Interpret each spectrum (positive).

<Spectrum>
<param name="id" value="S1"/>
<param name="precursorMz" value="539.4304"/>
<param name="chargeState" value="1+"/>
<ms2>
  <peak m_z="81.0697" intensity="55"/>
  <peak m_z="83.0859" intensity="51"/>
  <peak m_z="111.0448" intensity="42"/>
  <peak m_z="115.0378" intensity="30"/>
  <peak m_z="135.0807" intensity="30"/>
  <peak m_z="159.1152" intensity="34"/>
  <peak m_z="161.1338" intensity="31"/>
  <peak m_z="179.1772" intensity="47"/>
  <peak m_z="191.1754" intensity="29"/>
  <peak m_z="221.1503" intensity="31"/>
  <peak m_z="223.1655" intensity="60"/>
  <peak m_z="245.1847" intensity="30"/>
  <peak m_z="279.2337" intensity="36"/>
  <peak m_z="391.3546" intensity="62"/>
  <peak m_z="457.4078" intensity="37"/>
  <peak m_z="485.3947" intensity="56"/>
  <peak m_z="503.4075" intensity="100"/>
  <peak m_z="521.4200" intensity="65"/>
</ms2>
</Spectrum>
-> Best ion formula, uncertain: C32H59O6+.

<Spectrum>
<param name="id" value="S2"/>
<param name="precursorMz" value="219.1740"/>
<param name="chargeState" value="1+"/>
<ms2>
  <peak m_z="41.0393" intensity="7" label="C3H5+"/>
  <peak m_z="57.0702" intensity="100" label="C4H9+"/>
  <peak m_z="91.0537" intensity="6" label="C7H7+"/>
  <peak m_z="107.0850" intensity="4" label="C8H11+"/>
  <peak m_z="123.0819" intensity="10"/>
  <peak m_z="129.0219" intensity="8"/>
  <peak m_z="135.0806" intensity="5" label="C9H11O+ loss of C6H12"/>
  <peak m_z="135.1168" intensity="11" label="C10H15+ loss of C5H8O"/>
  <peak m_z="137.9613" intensity="3"/>
  <peak m_z="144.9083" intensity="13"/>
  <peak m_z="147.1135" intensity="3"/>
  <peak m_z="161.1311" intensity="17" label="C12H17+ loss of C3H6O"/>
  <peak m_z="163.1130" intensity="30"/>
  <peak m_z="175.1102" intensity="7"/>
  <peak m_z="203.1417" intensity="24" label="C14H19O+ loss of CH4"/>
  <peak m_z="219.1732" intensity="53" label="precursor"/>
</ms2>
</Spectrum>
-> Likely formula C15H22O ([M+H]+, ion C15H23O+). Estimated probability 0.82.
Structure candidates for C15H22O [M+H]+, most likely first: 3,5-Di-tert-butylbenzaldehyde, CC(C)(C)c1cc(C=O)cc(C(C)(C)C)c1 (0.20) | none of these (0.80)

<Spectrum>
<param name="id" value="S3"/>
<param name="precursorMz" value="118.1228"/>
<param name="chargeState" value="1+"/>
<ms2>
  <peak m_z="44.0499" intensity="98" label="C2H6N+ loss of C4H10O"/>
  <peak m_z="45.0341" intensity="54" label="C2H5O+ loss of C4H11N"/>
  <peak m_z="55.9350" intensity="6"/>
  <peak m_z="58.0653" intensity="82" label="C3H8N+ loss of C3H8O"/>
  <peak m_z="59.0733" intensity="100"/>
  <peak m_z="59.9301" intensity="3"/>
  <peak m_z="72.0809" intensity="50" label="C4H10N+ loss of C2H6O"/>
  <peak m_z="72.9363" intensity="6"/>
  <peak m_z="74.0964" intensity="17" label="C4H12N+ loss of C2H4O"/>
  <peak m_z="100.1119" intensity="42" label="C6H14N+ loss of H2O"/>
  <peak m_z="118.1234" intensity="21" label="precursor"/>
</ms2>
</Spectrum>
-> [M+H]+ of C6H15NO, probably N,N-Diethylethanolamine, CCN(CC)CCO. Class: Organonitrogen compounds. Estimated probability 0.80.
Structure candidates for C6H15NO [M+H]+, most likely first: N,N-Diethylethanolamine, CCN(CC)CCO (0.80) | none of these (0.20)

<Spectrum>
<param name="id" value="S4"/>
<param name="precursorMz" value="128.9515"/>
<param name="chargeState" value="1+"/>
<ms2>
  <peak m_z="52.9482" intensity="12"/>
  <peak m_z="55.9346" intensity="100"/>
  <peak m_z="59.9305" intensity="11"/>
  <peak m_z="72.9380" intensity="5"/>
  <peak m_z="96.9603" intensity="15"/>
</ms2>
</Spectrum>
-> Likely inorganic or metal-containing ion. Estimated probability 0.80.

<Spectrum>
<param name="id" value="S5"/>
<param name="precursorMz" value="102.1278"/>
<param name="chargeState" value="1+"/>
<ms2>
  <peak m_z="41.0392" intensity="17" label="C3H5+ loss of C3H11N"/>
  <peak m_z="44.0503" intensity="10" label="C2H6N+ loss of C4H10"/>
  <peak m_z="45.0331" intensity="12"/>
  <peak m_z="46.0292" intensity="12"/>
  <peak m_z="46.0661" intensity="49"/>
  <peak m_z="57.0699" intensity="7" label="C4H9+ loss of C2H7N"/>
  <peak m_z="57.9323" intensity="4"/>
  <peak m_z="58.0652" intensity="100" label="C3H8N+ loss of C3H8"/>
  <peak m_z="72.0805" intensity="7" label="C4H10N+ loss of C2H6"/>
  <peak m_z="72.9370" intensity="11"/>
  <peak m_z="73.9381" intensity="13"/>
  <peak m_z="74.0965" intensity="33" label="C4H12N+ loss of C2H4"/>
  <peak m_z="83.9522" intensity="5"/>
  <peak m_z="102.1283" intensity="42" label="precursor"/>
</ms2>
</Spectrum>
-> Tentatively Triethylamine, CCN(CC)CC (C6H15N, [M+H]+). The call may need more than this one scan. Estimated probability 0.52.
Structure candidates for C6H15N [M+H]+, most likely first: Triethylamine, CCN(CC)CC (0.52) | none of these (0.48)

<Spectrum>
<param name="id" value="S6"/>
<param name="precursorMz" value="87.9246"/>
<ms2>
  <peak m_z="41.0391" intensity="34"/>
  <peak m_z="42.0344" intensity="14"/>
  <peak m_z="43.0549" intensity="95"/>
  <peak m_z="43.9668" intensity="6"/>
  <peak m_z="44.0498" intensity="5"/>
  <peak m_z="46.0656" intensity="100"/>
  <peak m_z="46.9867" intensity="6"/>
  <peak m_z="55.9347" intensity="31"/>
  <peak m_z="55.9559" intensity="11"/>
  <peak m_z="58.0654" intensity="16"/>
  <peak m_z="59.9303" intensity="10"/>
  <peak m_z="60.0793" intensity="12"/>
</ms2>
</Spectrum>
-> No annotation.

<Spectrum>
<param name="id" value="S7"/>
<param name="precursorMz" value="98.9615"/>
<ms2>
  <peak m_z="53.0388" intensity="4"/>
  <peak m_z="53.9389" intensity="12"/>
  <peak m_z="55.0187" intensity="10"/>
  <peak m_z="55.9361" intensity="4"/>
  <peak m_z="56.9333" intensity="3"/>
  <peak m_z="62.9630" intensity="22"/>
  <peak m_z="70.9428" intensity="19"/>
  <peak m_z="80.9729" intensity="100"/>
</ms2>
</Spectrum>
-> Likely inorganic or metal-containing ion. Estimated probability 0.80.

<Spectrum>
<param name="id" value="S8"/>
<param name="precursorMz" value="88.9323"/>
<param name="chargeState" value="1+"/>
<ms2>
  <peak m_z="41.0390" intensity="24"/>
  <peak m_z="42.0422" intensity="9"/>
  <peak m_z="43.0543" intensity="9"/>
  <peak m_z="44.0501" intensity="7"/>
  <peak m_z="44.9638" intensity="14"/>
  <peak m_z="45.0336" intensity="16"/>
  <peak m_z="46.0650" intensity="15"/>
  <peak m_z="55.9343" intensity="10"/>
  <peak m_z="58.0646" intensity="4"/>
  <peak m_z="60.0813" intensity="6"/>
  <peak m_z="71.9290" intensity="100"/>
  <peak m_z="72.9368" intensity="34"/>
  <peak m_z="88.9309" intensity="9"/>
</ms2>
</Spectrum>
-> Likely inorganic or metal-containing ion. Estimated probability 0.80.

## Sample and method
Organism: Homo sapiens
MS platform: 6545 Q-TOF LC/MS
Study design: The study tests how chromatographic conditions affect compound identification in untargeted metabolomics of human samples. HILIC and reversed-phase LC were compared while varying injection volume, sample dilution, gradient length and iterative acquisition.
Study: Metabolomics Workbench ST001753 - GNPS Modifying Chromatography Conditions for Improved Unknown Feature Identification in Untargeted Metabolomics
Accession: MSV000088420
